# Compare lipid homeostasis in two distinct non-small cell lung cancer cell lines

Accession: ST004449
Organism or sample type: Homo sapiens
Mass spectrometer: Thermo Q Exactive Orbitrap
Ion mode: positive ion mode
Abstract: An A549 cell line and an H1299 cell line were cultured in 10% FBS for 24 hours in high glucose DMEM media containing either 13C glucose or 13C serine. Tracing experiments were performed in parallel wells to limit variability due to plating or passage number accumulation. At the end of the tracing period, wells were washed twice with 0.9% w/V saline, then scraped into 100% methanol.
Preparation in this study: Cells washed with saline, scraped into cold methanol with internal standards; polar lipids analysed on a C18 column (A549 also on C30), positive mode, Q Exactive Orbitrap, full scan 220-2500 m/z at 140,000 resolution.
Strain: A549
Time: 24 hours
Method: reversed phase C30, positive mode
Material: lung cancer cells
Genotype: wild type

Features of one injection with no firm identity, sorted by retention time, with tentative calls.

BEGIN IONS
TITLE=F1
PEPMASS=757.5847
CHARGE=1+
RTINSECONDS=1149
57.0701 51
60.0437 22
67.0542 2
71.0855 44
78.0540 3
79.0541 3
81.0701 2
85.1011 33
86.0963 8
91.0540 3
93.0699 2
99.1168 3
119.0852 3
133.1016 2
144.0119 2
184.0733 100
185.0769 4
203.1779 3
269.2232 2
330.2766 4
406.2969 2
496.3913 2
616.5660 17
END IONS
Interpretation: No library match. Formula candidates: C42H82N2O7P+, score 0.41. Mass differences fit C2H8NO4P to 616.5660. Fragments with one fitting formula: 86.0963 C5H12N+, 85.1011 C6H13+, 71.0855 C5H11+, 60.0437 C2H6NO+, 57.0701 C4H9+.

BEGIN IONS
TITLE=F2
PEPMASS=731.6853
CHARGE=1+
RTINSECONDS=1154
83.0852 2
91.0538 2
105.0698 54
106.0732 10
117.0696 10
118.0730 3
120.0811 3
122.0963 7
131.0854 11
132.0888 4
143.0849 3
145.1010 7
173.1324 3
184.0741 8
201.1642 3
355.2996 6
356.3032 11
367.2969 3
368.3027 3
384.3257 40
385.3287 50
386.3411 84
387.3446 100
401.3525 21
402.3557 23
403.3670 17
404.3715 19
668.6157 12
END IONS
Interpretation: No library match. Formula candidates: C43H91N2O6+, score 0.08. Fragments with one fitting formula: 145.1010 C11H13+, 131.0854 C10H11+, 122.0963 C8H12N+, 117.0696 C9H9+, 105.0698 C8H9+.

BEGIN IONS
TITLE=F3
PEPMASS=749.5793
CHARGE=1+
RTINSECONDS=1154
55.0544 5 C4H7+
57.0701 18 C4H9+
67.0542 7 C5H7+
69.0698 12 C5H9+
71.0855 15 C5H11+
81.0699 17 C6H9+
83.0854 14 C6H11+
85.1012 9 C6H13+
86.0964 5 C5H12N+
95.0854 23 C7H11+
97.1012 14 C7H13+
105.0699 5 C8H9+
109.1010 12 C8H13+
111.1166 5 C8H15+
121.1013 6 C9H13+
123.1166 6 C9H15+
135.1166 7 C10H15+
184.0732 100 C5H15NO4P+
265.2525 7 C18H33O+
267.2662 3
308.2935 7 C20H38NO+
342.2991 3
385.3284 9
386.3306 8
387.3335 3
402.3538 3
403.3584 4 C27H47O2+
608.5600 93 C38H74NO4+
END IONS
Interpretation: Ion formula probably C40H82N2O8P+. Estimated probability 0.51.

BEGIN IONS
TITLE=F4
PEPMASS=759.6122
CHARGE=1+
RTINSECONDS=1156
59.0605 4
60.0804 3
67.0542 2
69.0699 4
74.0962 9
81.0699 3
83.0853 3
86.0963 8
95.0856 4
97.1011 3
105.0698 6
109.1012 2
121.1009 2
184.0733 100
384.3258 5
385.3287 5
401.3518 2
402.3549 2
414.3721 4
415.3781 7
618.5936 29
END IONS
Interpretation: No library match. No confident formula. Mass differences fit C2H8NO4P to 618.5936. Fragments with one fitting formula: 105.0698 C8H9+, 86.0963 C5H12N+, 74.0962 C4H12N+.

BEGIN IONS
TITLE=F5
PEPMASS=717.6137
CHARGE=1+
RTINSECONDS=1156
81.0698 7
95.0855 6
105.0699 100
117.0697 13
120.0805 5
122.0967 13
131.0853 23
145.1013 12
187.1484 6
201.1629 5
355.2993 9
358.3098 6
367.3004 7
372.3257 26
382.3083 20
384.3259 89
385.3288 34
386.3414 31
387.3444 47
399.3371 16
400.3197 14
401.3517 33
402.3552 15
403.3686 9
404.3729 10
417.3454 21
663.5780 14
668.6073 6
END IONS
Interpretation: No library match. Formula candidates: C44H81N2O5+, score 0.28. Fragments with one fitting formula: 145.1013 C11H13+, 131.0853 C10H11+, 122.0967 C8H12N+, 120.0805 C8H10N+, 117.0697 C9H9+, 105.0699 C8H9+, 95.0855 C7H11+, 81.0698 C6H9+.

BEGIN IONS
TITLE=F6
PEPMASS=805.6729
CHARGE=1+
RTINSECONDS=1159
60.0808 2
86.0964 8 C5H12N+
124.9998 3
184.0733 100 C5H15NO4P+
185.0772 4
END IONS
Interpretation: Ion formula probably C45H94N2O7P+. Estimated probability 0.74.

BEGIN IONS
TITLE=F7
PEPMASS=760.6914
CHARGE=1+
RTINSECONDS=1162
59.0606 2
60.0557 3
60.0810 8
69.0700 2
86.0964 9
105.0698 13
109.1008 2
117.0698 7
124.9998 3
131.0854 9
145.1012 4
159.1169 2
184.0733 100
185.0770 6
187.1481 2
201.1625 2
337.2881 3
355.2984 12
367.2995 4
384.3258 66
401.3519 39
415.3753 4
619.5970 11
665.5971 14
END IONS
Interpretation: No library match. No confident formula. Fragments with one fitting formula: 131.0854 C10H11+, 117.0698 C9H9+, 105.0698 C8H9+, 86.0964 C5H12N+, 60.0810 C3H10N+.

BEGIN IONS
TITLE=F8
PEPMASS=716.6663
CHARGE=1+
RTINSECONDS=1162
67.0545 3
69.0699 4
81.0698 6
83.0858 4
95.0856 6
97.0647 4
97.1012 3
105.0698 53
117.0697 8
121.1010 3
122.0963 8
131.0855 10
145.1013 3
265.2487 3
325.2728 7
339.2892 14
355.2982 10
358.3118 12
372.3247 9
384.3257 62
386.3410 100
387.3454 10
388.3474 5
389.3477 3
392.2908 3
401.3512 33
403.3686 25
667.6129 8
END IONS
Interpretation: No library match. Formula candidates: C43H91NO4P+, score 0.12; C45H86N3O3+, score 0.10. Fragments with one fitting formula: 131.0855 C10H11+, 122.0963 C8H12N+, 117.0697 C9H9+, 105.0698 C8H9+, 95.0856 C7H11+, 81.0698 C6H9+.

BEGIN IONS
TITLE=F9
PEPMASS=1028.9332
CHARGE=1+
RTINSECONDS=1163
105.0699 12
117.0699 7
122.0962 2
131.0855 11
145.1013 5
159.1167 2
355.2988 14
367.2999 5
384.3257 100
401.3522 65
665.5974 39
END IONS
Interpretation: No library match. No confident formula. Fragments with one fitting formula: 131.0855 C10H11+, 117.0699 C9H9+, 105.0699 C8H9+.

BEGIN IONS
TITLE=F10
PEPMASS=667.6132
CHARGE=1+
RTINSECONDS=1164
83.0854 4
95.0855 4 C7H11+
97.1012 3
100.1120 28 C6H14N+
101.1153 9
105.0698 91 C8H9+
109.1011 4
117.0695 12 C9H9+
117.1383 5 C6H17N2+
122.0964 10 C8H12N+
131.0854 19 C10H11+
143.0859 4 C11H11+
145.1010 6 C11H13+
157.1011 3
355.2986 5 C25H39O+
365.3594 7
366.3647 5
367.3743 6
381.3821 10 C24H49N2O+
382.3881 18
383.3940 19
384.3260 50 C26H42NO+
384.4009 21
385.4074 15
386.3413 100 C26H44NO+
401.3524 6 C26H45N2O+
403.3649 5
649.6498 28
END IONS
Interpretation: Ion formula probably C44H79N2O2+. This ion alone may not settle the call. Estimated probability 0.79.

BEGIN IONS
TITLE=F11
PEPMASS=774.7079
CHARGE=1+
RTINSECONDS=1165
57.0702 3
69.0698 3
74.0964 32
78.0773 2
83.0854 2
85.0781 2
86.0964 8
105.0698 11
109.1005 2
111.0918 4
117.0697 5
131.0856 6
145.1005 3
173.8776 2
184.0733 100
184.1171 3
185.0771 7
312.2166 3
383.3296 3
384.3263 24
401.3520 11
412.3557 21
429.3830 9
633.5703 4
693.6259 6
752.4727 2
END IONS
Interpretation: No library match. No confident formula. Fragments with one fitting formula: 131.0856 C10H11+, 117.0697 C9H9+, 105.0698 C8H9+, 86.0964 C5H12N+, 74.0964 C4H12N+.

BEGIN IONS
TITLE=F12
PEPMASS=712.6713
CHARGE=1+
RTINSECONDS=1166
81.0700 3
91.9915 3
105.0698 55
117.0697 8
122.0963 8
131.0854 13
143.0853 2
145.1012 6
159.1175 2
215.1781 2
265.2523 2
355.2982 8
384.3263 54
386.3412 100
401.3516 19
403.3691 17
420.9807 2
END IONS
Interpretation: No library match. Formula candidates: C46H86N3O2+, score 0.44. Fragments with one fitting formula: 145.1012 C11H13+, 131.0854 C10H11+, 122.0963 C8H12N+, 117.0697 C9H9+, 105.0698 C8H9+.

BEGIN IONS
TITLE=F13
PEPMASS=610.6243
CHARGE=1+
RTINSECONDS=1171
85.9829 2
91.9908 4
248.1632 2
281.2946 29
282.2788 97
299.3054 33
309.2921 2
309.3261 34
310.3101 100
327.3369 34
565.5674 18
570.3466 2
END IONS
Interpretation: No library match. Formula candidates: C38H80N3O2+, score 0.87. Top candidate: [M+H]+ of C38H79N3O2. If C38H80N3O2+: fragments: 565.5674 C36H73N2O2+, 327.3369 C20H43N2O+, 310.3101 C20H40NO+, 309.3261 C20H41N2+, 299.3054 C18H39N2O+, 282.2788 C18H36NO+, 281.2946 C18H37N2+. Mass differences fit C2H7N to 565.5674.

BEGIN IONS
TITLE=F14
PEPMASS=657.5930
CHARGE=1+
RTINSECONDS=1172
81.0697 2
83.0856 3
95.0857 2
105.0698 62 C8H9+
117.0698 10 C9H9+
122.0964 7 C8H12N+
131.0855 11 C10H11+
145.1010 4
159.1163 2
173.1319 2
355.2981 8 C25H39O+
358.3100 100 C24H40NO+
367.2975 2
375.3368 16 C24H43N2O+
384.3255 50 C26H42NO+
401.3512 16 C26H45N2O+
639.5782 3
END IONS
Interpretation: Ion formula probably C42H77N2O3+. Estimated probability 0.65.

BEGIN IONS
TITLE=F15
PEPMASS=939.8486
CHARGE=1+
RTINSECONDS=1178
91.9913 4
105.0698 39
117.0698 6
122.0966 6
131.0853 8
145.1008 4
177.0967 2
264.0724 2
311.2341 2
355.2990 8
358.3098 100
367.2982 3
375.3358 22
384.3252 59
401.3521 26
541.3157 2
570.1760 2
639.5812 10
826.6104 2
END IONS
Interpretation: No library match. No confident formula. Fragments with one fitting formula: 131.0853 C10H11+, 122.0966 C8H12N+, 117.0698 C9H9+, 105.0698 C8H9+.

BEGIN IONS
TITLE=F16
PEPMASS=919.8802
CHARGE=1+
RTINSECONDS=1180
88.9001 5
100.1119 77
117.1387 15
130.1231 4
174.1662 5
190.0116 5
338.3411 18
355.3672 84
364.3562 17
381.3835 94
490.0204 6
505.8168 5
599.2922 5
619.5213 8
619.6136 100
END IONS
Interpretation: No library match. No confident formula. Fragments with one fitting formula: 117.1387 C6H17N2+, 100.1119 C6H14N+.

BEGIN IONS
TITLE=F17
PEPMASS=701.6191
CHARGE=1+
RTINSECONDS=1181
83.0854 2
91.0542 2
105.0698 21 C8H9+
117.0698 12 C9H9+
122.0964 4
131.0855 20 C10H11+
145.1008 7 C11H13+
159.1166 2
173.1326 3
187.1480 3
201.1634 3
215.1790 2
355.2990 15 C25H39O+
367.3010 7 C26H39O+
384.3255 100 C26H42NO+
401.3522 44 C26H45N2O+
665.5975 8 C44H77N2O2+
END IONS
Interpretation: [M+H]+ of C44H80N2O4; a weak lead is CCCCCCC(O)CCCCCCCCCCC(=O)NCc1cccc(CNC(=O)CCCCCCCCCCC(O)CCCCCC)c1 or something close to it. Likely class: Fatty Acyls. Estimated probability 0.54.
Candidates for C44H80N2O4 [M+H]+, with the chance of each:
CCCCCCC(O)CCCCCCCCCCC(=O)NCc1cccc(CNC(=O)CCCCCCCCCCC(O)CCCCCC)c1 (54%)
something else (46%)

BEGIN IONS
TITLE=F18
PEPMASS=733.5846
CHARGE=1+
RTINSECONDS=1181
57.0701 9 C4H9+
67.0541 10 C5H7+
69.0698 18 C5H9+
81.0699 17 C6H9+
83.0855 19 C6H11+
95.0854 19 C7H11+
97.1011 15 C7H13+
105.0697 33 C8H9+
106.0733 12
109.1009 10 C8H13+
117.0696 12 C9H9+
131.0852 13 C10H11+
184.0729 11 C5H15NO4P+
294.3145 20 C20H40N+
342.2987 100 C20H40NO3+
356.3020 11
370.3300 11 C22H44NO3+
384.3240 44 C26H42NO+
385.3298 71 C23H45O4+
386.3349 23
387.3439 37
388.3470 32
389.3538 11
392.2920 21 C20H43NO4P+
401.3525 33
402.3538 33
403.3583 12
666.5980 15
END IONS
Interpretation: Ion formula probably C40H82N2O7P+. The spectrum may be mixed.

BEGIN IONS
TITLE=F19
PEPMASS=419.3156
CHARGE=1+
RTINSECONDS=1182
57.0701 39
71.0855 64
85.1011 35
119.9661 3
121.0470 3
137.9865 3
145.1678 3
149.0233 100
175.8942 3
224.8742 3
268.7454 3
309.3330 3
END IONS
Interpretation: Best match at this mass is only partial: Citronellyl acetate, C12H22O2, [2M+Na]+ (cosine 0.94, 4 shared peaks). Formula candidates: C26H43O4+, score 0.84. If C26H43O4+: main product ions: 149.0233 C8H5O3+, 85.1011 C6H13+, 71.0855 C5H11+, 57.0701 C4H9+.
